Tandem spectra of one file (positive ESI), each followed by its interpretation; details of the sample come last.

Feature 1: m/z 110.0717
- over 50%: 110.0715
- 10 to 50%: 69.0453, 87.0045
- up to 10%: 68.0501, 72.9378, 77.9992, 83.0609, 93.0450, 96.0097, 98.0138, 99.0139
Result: Ion formula probably C5H8N3+. RT 540 s.

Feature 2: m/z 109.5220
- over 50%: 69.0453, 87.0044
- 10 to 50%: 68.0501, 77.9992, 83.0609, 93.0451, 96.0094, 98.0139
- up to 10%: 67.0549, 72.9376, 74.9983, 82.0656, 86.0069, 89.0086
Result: No confident match or formula. RT 540 s.

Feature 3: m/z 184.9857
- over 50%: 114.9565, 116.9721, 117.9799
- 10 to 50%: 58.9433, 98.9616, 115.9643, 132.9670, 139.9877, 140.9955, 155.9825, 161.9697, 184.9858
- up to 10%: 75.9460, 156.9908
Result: Likely inorganic or metal-containing ion. RT 541 s.

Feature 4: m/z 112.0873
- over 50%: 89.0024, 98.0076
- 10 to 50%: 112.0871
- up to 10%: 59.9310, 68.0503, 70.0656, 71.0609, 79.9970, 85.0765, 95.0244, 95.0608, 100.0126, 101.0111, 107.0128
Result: C5H10N3+; most likely C5H9N3 as [M+H]+. No structure assigned. Much of the strong signal is not assigned to this ion. RT 542 s.

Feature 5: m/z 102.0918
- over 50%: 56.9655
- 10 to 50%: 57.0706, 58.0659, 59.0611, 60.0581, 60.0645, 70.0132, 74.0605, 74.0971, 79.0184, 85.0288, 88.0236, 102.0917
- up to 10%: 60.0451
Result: The ion is C5H12NO+. RT 542 s.

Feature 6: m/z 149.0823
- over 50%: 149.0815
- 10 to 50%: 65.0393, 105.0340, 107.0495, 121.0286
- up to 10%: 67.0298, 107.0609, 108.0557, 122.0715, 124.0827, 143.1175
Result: Ion formula probably C7H9N4+. This spectrum alone may not be enough to confirm it. RT 543 s.

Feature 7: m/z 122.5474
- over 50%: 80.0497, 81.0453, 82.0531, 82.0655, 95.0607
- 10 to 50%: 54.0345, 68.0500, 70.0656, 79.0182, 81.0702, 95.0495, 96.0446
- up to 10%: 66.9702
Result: Not annotated. RT 543 s.

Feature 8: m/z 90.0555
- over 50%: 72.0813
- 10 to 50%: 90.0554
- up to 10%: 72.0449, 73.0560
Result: The ion is C3H8NO2+. A better scan would help confirm this. Much of the strong signal is not assigned to this ion. RT 544 s.

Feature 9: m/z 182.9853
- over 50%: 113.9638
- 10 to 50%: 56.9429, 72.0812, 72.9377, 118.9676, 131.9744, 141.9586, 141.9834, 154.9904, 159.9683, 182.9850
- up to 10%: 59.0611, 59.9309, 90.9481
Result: Reads as iron adduct ion (FeC5H7N2O2+). RT 544 s.

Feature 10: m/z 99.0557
- over 50%: 99.0556 [C4H7N2O+ precursor]
- 10 to 50%: 56.0501 [C3H6N+], 57.0454 [C2H5N2+], 58.0294 [C2H4NO+], 72.0450 [C3H6NO+], 81.0451 [C4H5N2+], 82.0656
- up to 10%: 58.0660, 71.0609 [C3H7N2+]
Result: The ion is C4H7N2O+. RT 545 s.

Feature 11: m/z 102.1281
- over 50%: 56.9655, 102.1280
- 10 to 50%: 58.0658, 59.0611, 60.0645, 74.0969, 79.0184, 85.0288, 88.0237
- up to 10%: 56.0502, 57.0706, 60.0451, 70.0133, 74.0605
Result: Ion formula probably C6H16N+. RT 546 s.

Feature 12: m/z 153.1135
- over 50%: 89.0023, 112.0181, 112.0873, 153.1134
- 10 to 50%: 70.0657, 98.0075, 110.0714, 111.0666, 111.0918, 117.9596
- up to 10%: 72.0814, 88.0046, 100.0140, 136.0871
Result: Ion formula probably C7H13N4+. RT 546 s.

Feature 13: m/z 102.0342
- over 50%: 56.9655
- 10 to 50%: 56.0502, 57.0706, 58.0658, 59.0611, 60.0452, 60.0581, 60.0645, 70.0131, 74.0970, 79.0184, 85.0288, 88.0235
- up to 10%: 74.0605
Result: No annotation. RT 548 s.

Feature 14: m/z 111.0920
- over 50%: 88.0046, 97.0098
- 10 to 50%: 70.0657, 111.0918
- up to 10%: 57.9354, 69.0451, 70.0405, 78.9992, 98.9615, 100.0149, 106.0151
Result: The ion is C6H11N2+. A better scan would help confirm this. Much of the strong signal is not assigned to this ion. RT 548 s.

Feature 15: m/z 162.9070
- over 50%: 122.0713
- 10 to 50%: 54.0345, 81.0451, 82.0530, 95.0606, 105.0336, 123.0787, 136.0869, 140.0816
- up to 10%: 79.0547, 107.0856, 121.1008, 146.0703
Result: No confident match or formula. RT 548 s.

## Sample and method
Mass spectrometer: Q Exactive Plus
State: NC
Method: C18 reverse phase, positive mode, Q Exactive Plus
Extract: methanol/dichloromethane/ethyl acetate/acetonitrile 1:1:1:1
Setting: city: Apex
Material: backyard soil
Project: Universtiy of Oklahoma USA soils 2019
Tags: soil, citizen science
Accession: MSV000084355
